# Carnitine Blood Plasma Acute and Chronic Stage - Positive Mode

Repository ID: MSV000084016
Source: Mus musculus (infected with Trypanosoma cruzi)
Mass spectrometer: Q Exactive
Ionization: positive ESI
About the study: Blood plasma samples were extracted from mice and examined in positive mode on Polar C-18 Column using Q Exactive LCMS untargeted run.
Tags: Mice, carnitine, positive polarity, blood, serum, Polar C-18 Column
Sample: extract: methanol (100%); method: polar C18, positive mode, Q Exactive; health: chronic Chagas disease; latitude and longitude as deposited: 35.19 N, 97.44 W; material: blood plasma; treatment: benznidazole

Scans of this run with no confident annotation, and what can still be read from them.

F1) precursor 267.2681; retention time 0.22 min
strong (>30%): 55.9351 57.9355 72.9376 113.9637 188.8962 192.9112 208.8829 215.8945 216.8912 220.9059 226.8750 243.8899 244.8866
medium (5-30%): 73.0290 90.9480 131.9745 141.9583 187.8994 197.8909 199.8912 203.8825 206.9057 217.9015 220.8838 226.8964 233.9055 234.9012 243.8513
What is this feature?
Ion formula C18H35O+; adduct and structure open. This scan alone may not settle the call. Much of the strong signal is not assigned to this ion.

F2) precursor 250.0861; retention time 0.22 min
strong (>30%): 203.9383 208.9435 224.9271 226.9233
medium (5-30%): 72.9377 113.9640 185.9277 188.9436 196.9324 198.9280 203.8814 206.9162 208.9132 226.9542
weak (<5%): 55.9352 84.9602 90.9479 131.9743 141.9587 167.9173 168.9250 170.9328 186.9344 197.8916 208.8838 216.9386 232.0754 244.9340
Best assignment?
Ion formula C16H12NO2+; adduct and structure open. This scan alone may not settle the call. Much of the strong signal is not assigned to this ion.

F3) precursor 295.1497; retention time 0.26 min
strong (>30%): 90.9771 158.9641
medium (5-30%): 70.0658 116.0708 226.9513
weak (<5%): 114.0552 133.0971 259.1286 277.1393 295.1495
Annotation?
Ion formula C11H23N2O7+; adduct and structure open. This scan alone may not settle the call. Much of the strong signal is not assigned to this ion.

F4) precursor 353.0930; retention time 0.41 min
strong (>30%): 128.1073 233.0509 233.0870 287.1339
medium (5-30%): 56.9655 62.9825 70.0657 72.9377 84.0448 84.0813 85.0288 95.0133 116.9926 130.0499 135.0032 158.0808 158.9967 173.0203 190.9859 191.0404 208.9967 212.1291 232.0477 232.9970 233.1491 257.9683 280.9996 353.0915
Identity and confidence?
Fragments with one fitting formula: 130.0499 C5H8NO3+, 128.1073 C7H14NO+, 95.0133 C5H3O2+, 85.0288 C4H5O2+, 84.0813 C5H10N+, 84.0448 C4H6NO+, 70.0657 C4H8N+. Commonly read as 84.0813 (lysine or pipecolate immonium), though other structures fit.

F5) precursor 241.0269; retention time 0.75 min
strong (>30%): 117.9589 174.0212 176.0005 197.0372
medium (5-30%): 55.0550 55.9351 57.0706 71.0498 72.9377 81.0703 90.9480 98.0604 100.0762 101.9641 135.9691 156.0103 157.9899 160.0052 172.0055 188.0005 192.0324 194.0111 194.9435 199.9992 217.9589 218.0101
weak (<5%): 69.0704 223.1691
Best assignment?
Probably not a sample metabolite as such: iron adduct ion, FeC8H13N2O3+.

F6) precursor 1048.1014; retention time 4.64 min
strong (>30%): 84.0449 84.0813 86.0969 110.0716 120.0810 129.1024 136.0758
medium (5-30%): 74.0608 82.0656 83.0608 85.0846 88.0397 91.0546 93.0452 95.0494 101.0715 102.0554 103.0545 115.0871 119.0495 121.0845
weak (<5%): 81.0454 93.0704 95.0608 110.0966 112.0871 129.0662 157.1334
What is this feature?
Fragments with one fitting formula: 136.0758 C8H10NO+, 129.1024 C6H13N2O+, 120.0810 C8H10N+, 115.0871 C5H11N2O+, 110.0716 C5H8N3+, 103.0545 C8H7+, 102.0554 C4H8NO2+, 101.0715 C4H9N2O+, 95.0494 C6H7O+, 93.0452 C5H5N2+, 91.0546 C7H7+, 88.0397 C3H6NO2+, 86.0969 C5H12N+, 84.0813 C5H10N+, 84.0449 C4H6NO+, 83.0608 C4H7N2+, 82.0656 C5H8N+, 74.0608 C3H8NO+. Commonly read as 136.0758 (tyrosine immonium), 120.0810 (phenylalanine immonium), 110.0716 (histidine immonium), though other structures fit.

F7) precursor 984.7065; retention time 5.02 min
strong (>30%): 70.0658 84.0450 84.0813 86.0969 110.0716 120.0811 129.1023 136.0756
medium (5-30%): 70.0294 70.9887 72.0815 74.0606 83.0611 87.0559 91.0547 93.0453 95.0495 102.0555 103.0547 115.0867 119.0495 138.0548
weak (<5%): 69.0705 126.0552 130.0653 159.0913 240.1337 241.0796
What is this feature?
Fragments with one fitting formula: 120.0811 C8H10N+, 115.0867 C5H11N2O+, 110.0716 C5H8N3+, 103.0547 C8H7+, 102.0555 C4H8NO2+, 95.0495 C6H7O+, 93.0453 C5H5N2+, 91.0547 C7H7+, 87.0559 C3H7N2O+, 86.0969 C5H12N+, 84.0813 C5H10N+, 84.0450 C4H6NO+, 83.0611 C4H7N2+, 74.0606 C3H8NO+, 72.0815 C4H10N+, 70.0658 C4H8N+, 70.0294 C3H4NO+. Commonly read as 120.0811 (phenylalanine immonium), 110.0716 (histidine immonium), 91.0547 (benzyl or tropylium), though other structures fit.

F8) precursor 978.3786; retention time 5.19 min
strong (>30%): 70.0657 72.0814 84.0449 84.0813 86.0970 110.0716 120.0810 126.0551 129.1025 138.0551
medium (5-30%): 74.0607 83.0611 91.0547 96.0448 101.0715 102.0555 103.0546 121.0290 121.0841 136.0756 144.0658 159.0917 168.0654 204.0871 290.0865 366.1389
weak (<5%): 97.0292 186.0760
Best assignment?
Fragments with one fitting formula: 159.0917 C10H11N2+, 144.0658 C6H10NO3+, 129.1025 C6H13N2O+, 126.0551 C6H8NO2+, 120.0810 C8H10N+, 110.0716 C5H8N3+, 103.0546 C8H7+, 102.0555 C4H8NO2+, 101.0715 C4H9N2O+, 96.0448 C5H6NO+, 91.0547 C7H7+, 86.0970 C5H12N+, 84.0813 C5H10N+, 84.0449 C4H6NO+, 83.0611 C4H7N2+, 74.0607 C3H8NO+, 72.0814 C4H10N+, 70.0657 C4H8N+. Commonly read as 120.0810 (phenylalanine immonium), 110.0716 (histidine immonium), 86.0970 (leucine or isoleucine immonium), though other structures fit.

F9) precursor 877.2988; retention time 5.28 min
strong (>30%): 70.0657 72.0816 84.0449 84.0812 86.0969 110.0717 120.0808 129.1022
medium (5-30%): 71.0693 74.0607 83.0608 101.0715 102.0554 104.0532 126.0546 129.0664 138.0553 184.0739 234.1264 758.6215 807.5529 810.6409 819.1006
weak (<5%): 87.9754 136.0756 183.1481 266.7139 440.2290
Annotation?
Fragments with one fitting formula: 138.0553 C7H8NO2+, 129.0664 C5H9N2O2+, 120.0808 C8H10N+, 110.0717 C5H8N3+, 102.0554 C4H8NO2+, 101.0715 C4H9N2O+, 86.0969 C5H12N+, 84.0812 C5H10N+, 84.0449 C4H6NO+, 83.0608 C4H7N2+, 74.0607 C3H8NO+, 72.0816 C4H10N+, 70.0657 C4H8N+. Commonly read as 120.0808 (phenylalanine immonium), 110.0717 (histidine immonium), 84.0812 (lysine or pipecolate immonium), though other structures fit.

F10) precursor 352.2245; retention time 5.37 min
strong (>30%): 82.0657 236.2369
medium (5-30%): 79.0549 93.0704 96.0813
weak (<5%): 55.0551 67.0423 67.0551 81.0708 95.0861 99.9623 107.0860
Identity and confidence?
Ion formula C16H35NO5P+; adduct and structure open.

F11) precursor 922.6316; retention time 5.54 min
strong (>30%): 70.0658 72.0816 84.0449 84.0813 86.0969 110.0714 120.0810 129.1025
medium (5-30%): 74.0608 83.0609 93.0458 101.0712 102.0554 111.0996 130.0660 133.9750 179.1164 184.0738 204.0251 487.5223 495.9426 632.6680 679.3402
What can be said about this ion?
Fragments with one fitting formula: 130.0660 C9H8N+, 129.1025 C6H13N2O+, 120.0810 C8H10N+, 110.0714 C5H8N3+, 102.0554 C4H8NO2+, 101.0712 C4H9N2O+, 86.0969 C5H12N+, 84.0813 C5H10N+, 84.0449 C4H6NO+, 83.0609 C4H7N2+, 74.0608 C3H8NO+, 72.0816 C4H10N+, 70.0658 C4H8N+. Commonly read as 120.0810 (phenylalanine immonium), 110.0714 (histidine immonium), 84.0813 (lysine or pipecolate immonium), though other structures fit.

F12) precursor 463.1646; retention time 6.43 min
strong (>30%): 83.0497 [C5H7O+] 351.0388 407.1016 [C16H25O8P2+]
medium (5-30%): 55.0550 [C4H7+] 57.0707 [C4H9+] 65.0392 [C5H5+] 113.0003 [CH6O4P+] 147.1171 [C11H15+] 165.0312 [C5H10O4P+] 275.0082 [C6H13O8P2+] 463.1630 [C20H33O8P2+ (precursor)]
weak (<5%): 71.0661 91.0547 104.1076 141.0701 159.0804 175.0155 177.0315 227.0465 239.0462
Which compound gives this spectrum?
C20H33O8P2+; most likely C20H32O8P2 as [M+H]+. No structure assigned.
Candidates for C20H32O8P2 [M+H]+, with the chance of each: COP1(=O)OCC2(CO1)COP(=O)(Oc1ccc(C(C)(C)C)cc1C(C)(C)C)OC2 (in silico) 16% | something else 84%

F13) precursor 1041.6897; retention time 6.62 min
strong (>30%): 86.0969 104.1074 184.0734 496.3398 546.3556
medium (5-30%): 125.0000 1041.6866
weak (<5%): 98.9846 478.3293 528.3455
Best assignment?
Fragments with one fitting formula: 104.1074 C5H14NO+, 86.0969 C5H12N+. Commonly read as 104.1074 (choline), though other structures fit.

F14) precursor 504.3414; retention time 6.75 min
strong (>30%): 86.0969 [C5H12N+] 104.1073 [C5H14NO+] 504.3446 [C24H52NNaO6P+ (precursor)]
medium (5-30%): 55.0550 [C4H7+] 69.0705 [C5H9+] 71.0736 98.9844 124.9999 163.0156 184.0735 445.2693 [C21H43NaO6P+]
weak (<5%): 67.0548 [C5H7+] 81.0704 [C6H9+] 83.0859 [C6H11+] 93.0701 95.0861 [C7H11+] 97.1014 109.1013 121.1015 136.9999 146.9816 181.0260
Which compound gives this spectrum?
A weak lead: LPC O-16:0, C24H52NO6P, [M+Na]+. This scan alone may not settle the call.

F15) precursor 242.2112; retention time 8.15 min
strong (>30%): 57.0707 [C4H9+] 74.0606 [C3H8NO+] 214.2162 242.2112 [C14H28NO2+ (precursor)]
medium (5-30%): 55.0549 [C4H7+] 60.0451 [C2H6NO+] 67.0548 [C5H7+] 69.0706 [C5H9+] 71.0862 [C5H11+] 81.0703 [C6H9+] 85.0652 [C5H9O+] 85.1017 [C6H13+] 95.0856 [C7H11+] 109.1014 [C8H13+] 183.1738
weak (<5%): 56.0502 57.0341 [C3H5O+] 119.0862 159.1230 196.8246 200.2372
Identity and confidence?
Ion formula C14H28NO2+; adduct and structure open.
